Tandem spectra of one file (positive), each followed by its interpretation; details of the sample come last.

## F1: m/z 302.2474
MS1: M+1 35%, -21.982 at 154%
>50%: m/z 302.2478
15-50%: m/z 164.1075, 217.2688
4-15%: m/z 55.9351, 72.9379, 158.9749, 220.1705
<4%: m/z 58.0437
Tentative composition C20H32NO+. tR 2.4 min. Collision energy 40.

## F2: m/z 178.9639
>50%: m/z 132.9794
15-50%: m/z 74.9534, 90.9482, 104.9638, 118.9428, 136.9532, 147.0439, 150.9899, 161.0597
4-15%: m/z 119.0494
Reads as inorganic or metal-containing ion. (p = 0.80) The spectrum may be mixed. tR 2.4 min. Collision energy 40.

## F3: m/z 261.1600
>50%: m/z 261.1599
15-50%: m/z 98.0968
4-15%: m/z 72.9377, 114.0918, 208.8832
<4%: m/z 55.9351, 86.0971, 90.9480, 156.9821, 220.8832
Small ions: 114.0918 C6H12NO+, 98.0968 C6H12N+, 86.0971 C5H12N+. Tentative formulas, best first: C15H21N2O2+, score 0.47. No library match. The spectrum may be mixed. tR 2.4 min. Collision energy 40.

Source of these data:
Sample origin: Triticum aestivum
Mass spectrometer: Thermo Q Exactive HF-X Orbitrap
Extract: 80% methanol
Method: positive polarity, C18
Strain: Zhengmai 7698
Material: grain
Run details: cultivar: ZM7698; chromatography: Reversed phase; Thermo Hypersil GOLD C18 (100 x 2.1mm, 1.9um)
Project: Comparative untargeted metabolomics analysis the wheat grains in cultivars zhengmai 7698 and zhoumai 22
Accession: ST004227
